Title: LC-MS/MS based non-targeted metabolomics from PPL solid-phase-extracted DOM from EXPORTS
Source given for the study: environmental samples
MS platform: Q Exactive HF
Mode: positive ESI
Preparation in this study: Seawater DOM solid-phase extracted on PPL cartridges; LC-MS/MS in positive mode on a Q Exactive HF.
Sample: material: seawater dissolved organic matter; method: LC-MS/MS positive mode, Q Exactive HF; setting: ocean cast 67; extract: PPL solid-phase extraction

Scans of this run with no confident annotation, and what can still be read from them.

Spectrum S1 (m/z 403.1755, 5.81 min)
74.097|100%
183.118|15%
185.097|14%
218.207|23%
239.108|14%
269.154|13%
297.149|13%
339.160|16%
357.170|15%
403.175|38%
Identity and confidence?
The ion is C22H27O7+. Estimated probability 0.91.
Ranked candidates for C22H26O7 [M+H]+: 0.18 CC(=O)OCC12C(=O)CC(C)C3(CC(c4ccoc4)OC3=O)C1CCCC21CO1 | 0.04 C=C1C(=O)C23C4CC5C(C)(C=O)CCCC5(C(=O)O4)C2C(OC(C)=O)CC1C3O | 0.78 none of these
Annotated peaks: 183.118 C14H15+ | 185.097 C13H13O+ | 239.108 C16H15O2+ | 269.154 C18H21O2+ | 297.149 C19H21O3+ | 339.160 C21H23O4+ (CH2O2 + H2O lost) | 357.170 C21H25O5+ (CH2O2 lost) | 403.175 C22H27O7+ precursor

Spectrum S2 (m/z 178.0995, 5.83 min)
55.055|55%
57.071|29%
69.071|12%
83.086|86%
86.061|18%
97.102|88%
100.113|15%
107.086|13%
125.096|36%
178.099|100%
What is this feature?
C8H17ClNO+; most likely C8H16ClNO as [M+H]+. No structure assigned. Estimated probability 0.89.
Ranked candidates for C8H16ClNO [M+H]+: 0.34 8-chlorooctanamide, NC(=O)CCCCCCCCl | 0.06 3-chlorooctanamide, CCCCCC(Cl)CC(N)=O | 0.60 none of these
Annotated peaks: 55.055 C4H7+ | 57.071 C4H9+ | 69.071 C5H9+ | 83.086 C6H11+ (C2H6ClNO lost) | 86.061 C4H8NO+ (C4H9Cl lost) | 97.102 C7H13+ (CH4ClNO lost) | 100.113 C6H14N+ (C2H3ClO lost) | 178.099 C8H17ClNO+ precursor

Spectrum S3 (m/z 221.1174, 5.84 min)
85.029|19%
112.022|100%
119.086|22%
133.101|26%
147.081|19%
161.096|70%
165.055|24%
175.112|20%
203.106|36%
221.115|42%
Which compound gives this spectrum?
The ion is C13H17O3+. Estimated probability 1.00.
Annotated peaks: 85.029 C4H5O2+ | 119.086 C9H11+ | 133.101 C10H13+ (C3H4O3 lost) | 147.081 C10H11O+ (C3H6O2 lost) | 161.096 C11H13O+ (C2H4O2 lost) | 165.055 C9H9O3+ (C4H8 lost) | 175.112 C12H15O+ (CH2O2 lost) | 203.106 C13H15O2+ (H2O lost)

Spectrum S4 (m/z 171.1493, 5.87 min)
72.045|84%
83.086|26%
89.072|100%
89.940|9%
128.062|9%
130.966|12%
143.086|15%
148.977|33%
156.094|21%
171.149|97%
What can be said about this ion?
[M+H]+ of C9H18N2O; best candidate, uncertain: 3-Cyclohexyl-1,1-dimethylurea, CN(C)C(=O)NC1CCCCC1. Estimated probability 0.55.
Ranked candidates for C9H18N2O [M+H]+: 0.55 3-Cyclohexyl-1,1-dimethylurea, CN(C)C(=O)NC1CCCCC1 | 0.45 none of these
Annotated peaks: 72.045 C3H6NO+ (C6H13N lost) | 83.086 C6H11+ (C3H8N2O lost) | 89.072 C3H9N2O+ (C6H10 lost) | 171.149 C9H19N2O+ precursor

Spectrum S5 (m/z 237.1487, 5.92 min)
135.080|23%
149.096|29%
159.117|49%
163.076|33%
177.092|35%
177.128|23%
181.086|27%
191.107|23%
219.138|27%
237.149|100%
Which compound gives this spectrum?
C14H21O3+; most likely C14H20O3 as [M+H]+. No structure assigned. Estimated probability 0.80.
Annotated peaks: 135.080 C9H11O+ | 149.096 C10H13O+ (C4H8O2 lost) | 159.117 C12H15+ (C2H6O3 lost) | 163.076 C10H11O2+ (C4H10O lost) | 177.092 C11H13O2+ (C3H8O lost) | 177.128 C12H17O+ (C2H4O2 lost) | 181.086 C10H13O3+ (C4H8 lost) | 191.107 C12H15O2+ (C2H6O lost) | 219.138 C14H19O2+ (H2O lost) | 237.149 C14H21O3+ precursor

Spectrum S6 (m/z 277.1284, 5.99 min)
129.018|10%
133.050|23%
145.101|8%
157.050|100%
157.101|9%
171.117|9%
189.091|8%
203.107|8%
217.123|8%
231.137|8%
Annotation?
[M+H]+ of C12H20O7; best candidate, uncertain: Triethyl citrate, CCOC(=O)CC(O)(CC(=O)OCC)C(=O)OCC. Estimated probability 0.62.
Ranked candidates for C12H20O7 [M+H]+: 0.62 Triethyl citrate, CCOC(=O)CC(O)(CC(=O)OCC)C(=O)OCC | 0.38 none of these
Annotated peaks: 129.018 C5H5O4+ | 133.050 C5H9O4+ | 145.101 C11H13+ | 157.050 C7H9O4+

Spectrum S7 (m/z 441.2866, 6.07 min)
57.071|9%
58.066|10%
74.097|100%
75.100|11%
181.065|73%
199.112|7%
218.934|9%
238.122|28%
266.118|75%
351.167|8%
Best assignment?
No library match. Ranked ion formulas (unconfirmed): C25H37N4O3+ (score 0.18, explains 81%). Fragments with one fitting formula: 74.097 C4H12N+, 58.066 C3H8N+, 57.071 C4H9+.

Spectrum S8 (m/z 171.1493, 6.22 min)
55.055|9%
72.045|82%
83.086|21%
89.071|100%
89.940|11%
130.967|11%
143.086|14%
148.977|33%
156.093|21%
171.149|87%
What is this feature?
[M+H]+ of C9H18N2O; best candidate, uncertain: 3-Cyclohexyl-1,1-dimethylurea, CN(C)C(=O)NC1CCCCC1. Estimated probability 0.55.
Ranked candidates for C9H18N2O [M+H]+: 0.55 3-Cyclohexyl-1,1-dimethylurea, CN(C)C(=O)NC1CCCCC1 | 0.45 none of these
Annotated peaks: 55.055 C4H7+ | 72.045 C3H6NO+ (C6H13N lost) | 83.086 C6H11+ (C3H8N2O lost) | 89.071 C3H9N2O+ (C6H10 lost) | 171.149 C9H19N2O+ precursor
